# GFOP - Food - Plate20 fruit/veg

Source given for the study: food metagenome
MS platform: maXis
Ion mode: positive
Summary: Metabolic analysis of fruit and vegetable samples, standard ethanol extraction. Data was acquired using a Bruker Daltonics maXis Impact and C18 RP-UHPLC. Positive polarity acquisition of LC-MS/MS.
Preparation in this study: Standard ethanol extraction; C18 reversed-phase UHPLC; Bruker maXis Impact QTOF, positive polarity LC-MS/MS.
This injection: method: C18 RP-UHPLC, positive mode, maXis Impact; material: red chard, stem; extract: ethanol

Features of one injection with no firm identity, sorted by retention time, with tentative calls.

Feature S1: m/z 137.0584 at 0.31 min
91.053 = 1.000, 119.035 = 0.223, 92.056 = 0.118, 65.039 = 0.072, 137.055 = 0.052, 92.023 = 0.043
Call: Precursor loses CH2O2 to 91.053. Fragments with one fitting formula: 65.039 C5H5+. Ranked ion formulas (unconfirmed): C8H9O2+ (score 0.76, explains 43%). Top candidate: [M+H]+ of C8H8O2. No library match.

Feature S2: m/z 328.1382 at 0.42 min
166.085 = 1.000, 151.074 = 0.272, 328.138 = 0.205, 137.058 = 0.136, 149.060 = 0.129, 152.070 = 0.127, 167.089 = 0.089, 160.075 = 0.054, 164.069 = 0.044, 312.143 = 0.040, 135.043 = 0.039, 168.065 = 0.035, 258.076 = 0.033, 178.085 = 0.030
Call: Precursor loses C6H10O5 to 166.085. Ion C15H22NO7+, likely [M+H]+ of C15H21NO7; structure open.

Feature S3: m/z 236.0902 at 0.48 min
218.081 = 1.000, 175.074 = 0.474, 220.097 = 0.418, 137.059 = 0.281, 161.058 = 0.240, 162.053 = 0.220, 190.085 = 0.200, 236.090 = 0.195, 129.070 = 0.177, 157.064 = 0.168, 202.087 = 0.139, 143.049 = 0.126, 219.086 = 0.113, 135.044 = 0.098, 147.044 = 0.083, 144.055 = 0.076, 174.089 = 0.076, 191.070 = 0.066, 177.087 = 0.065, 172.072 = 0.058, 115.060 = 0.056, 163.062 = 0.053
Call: Precursor loses CH2O2 to 190.085, C2H5NO2 to 161.058. Ion formula probably C12H14NO4+.

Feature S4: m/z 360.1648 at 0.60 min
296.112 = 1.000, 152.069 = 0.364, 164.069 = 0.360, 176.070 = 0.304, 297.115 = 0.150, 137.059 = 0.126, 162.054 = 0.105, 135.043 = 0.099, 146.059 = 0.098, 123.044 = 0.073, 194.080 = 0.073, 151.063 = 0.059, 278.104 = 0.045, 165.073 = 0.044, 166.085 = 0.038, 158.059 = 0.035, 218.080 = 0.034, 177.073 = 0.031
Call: Ranked ion formulas (unconfirmed): C16H26NO8+ (score 0.64, explains 88%). Top candidate: [M+NH4]+ of C16H22O8. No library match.

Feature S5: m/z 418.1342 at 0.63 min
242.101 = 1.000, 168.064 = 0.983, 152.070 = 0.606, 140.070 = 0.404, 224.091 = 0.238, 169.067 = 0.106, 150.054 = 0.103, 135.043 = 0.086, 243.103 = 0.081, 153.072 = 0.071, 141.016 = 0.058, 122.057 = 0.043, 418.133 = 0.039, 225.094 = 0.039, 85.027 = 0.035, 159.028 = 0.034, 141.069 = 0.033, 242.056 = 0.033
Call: Precursor loses C6H8O6 to 242.101. Ion C17H24NO11+, likely [M+H]+ of C17H23NO11; structure open.

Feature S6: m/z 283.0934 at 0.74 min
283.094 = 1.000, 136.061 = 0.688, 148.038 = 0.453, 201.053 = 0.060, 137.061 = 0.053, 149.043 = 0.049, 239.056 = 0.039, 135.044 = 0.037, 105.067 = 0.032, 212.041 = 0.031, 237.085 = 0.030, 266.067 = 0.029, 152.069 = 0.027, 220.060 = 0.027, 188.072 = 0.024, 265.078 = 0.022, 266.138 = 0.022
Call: Ion formula probably C13H11N6O2+.
Candidates for C13H10N6O2 [M+H]+, with the chance of each: 18% C(=NNc1ncnc2nc[nH]c12)c1ccc2c(c1)OCO2; 6% O=C(O)c1ccc(C=NNc2ncnc3nc[nH]c23)cc1 (in silico); 76% not listed

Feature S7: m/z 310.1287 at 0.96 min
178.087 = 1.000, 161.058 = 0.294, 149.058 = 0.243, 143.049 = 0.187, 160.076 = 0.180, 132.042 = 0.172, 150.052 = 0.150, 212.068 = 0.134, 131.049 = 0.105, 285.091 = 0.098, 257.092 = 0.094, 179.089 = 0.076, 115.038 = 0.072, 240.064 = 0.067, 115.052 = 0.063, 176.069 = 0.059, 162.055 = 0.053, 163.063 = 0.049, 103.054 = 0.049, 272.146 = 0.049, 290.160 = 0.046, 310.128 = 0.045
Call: Precursor loses C5H8O4 to 178.087. Fragments with one fitting formula: 115.038 C5H7O3+. No confident formula. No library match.

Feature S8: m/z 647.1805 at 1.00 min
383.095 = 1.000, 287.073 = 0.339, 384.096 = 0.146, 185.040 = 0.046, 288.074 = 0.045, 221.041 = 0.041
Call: Ion formula probably C25H36NaO18+.

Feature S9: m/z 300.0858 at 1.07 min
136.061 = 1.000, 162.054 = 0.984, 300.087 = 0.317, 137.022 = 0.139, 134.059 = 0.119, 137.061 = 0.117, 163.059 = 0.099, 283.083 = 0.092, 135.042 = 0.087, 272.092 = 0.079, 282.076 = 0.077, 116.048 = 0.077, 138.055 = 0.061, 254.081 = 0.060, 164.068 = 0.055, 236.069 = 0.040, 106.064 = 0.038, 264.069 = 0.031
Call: Ion formula probably C16H14NO5+.

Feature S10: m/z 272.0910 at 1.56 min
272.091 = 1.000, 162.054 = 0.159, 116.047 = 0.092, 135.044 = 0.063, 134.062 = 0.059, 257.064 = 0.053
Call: Ion C15H14NO4+, likely [M+H]+ of C15H13NO4; structure open.

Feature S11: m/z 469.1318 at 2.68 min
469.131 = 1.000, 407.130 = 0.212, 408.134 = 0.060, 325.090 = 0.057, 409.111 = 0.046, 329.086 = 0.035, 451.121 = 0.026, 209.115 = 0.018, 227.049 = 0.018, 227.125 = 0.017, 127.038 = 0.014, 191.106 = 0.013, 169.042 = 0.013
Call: Precursor loses H2O to 451.121, C2H4O2 to 409.111. [M+Na]+ of C19H26O12; a weak lead is COc1cc(OC2OC(COC(=O)CC(C)(O)CC(=O)O)C(O)C(O)C2O)ccc1O or something close to it. Likely class: Saccharolipids.
Candidates for C19H26O12 [M+Na]+, with the chance of each: 66% COc1cc(OC2OC(COC(=O)CC(C)(O)CC(=O)O)C(O)C(O)C2O)ccc1O; 34% not listed

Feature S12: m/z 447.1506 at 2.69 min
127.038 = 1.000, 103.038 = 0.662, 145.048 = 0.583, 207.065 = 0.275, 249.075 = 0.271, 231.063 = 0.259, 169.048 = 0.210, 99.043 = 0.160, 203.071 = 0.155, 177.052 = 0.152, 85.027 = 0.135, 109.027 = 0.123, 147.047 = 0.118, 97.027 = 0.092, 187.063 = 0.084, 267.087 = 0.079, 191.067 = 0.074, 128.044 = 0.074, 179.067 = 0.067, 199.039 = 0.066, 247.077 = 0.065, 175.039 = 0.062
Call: [M+H]+ of C19H26O12; a weak lead is COc1cc(OC2OC(COC(=O)CC(C)(O)CC(=O)O)C(O)C(O)C2O)ccc1O or something close to it.
Candidates for C19H26O12 [M+H]+, with the chance of each: 23% COc1cc(OC2OC(COC(=O)CC(C)(O)CC(=O)O)C(O)C(O)C2O)ccc1O; 77% not listed

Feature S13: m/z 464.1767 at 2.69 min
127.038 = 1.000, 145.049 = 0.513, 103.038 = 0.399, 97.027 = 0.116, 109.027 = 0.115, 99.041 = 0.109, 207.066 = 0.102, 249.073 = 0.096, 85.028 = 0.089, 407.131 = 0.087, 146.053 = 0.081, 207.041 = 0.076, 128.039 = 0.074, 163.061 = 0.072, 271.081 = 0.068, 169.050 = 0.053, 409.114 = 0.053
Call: [M+NH4]+ of C19H26O12; a weak lead is COc1cc(OC2OC(COC(=O)CC(C)(O)CC(=O)O)C(O)C(O)C2O)ccc1O or something close to it.
Candidates for C19H26O12 [M+NH4]+, with the chance of each: 28% COc1cc(OC2OC(COC(=O)CC(C)(O)CC(=O)O)C(O)C(O)C2O)ccc1O; 72% not listed

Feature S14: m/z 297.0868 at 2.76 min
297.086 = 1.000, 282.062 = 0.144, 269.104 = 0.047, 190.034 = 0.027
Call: Ion formula probably C16H13N2O4+.
Candidates for C16H12N2O4 [M+H]+, with the chance of each: 21% 5-Hydroxy-4-methoxy-3-methyl-2,6-canthinedione, COc1c(O)c(=O)n2c3ccccc3c3cc(=O)n(C)c1c32; 79% not listed

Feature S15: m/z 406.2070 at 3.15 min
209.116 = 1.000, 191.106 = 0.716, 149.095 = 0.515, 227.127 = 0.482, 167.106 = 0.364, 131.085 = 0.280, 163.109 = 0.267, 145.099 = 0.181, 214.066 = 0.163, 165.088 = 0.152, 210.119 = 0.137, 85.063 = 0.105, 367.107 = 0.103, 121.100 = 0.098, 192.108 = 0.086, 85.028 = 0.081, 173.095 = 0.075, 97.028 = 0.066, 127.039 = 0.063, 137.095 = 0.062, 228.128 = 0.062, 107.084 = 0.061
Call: [M+NH4]+ of C18H28O9; probably 12:4+3O fatty acyl hexoside, O=C(O)CC1CCC(=O)C1CC=CCCOC1OC(CO)C(O)C(O)C1O or a near isomer. Likely class: Fatty Acyls.
Candidates for C18H28O9 [M+NH4]+, with the chance of each: 11% 12:4+3O fatty acyl hexoside, O=C(O)CC1CCC(=O)C1CC=CCCOC1OC(CO)C(O)C(O)C1O; 6% CC=CC(CC1C(=O)CCC1CC(=O)O)OC1OC(CO)C(O)C(O)C1O; 4% beta-Glucopyranosyl-11-hydroxyjasmonic acid, CC(C=CCC1C(=O)CCC1CC(=O)O)OC1OC(CO)C(O)C(O)C1O; 3% O=C(O)CC1CCC(=O)C1CC=CCCOC1C(CO)OC(O)C(O)C1O; 76% not listed
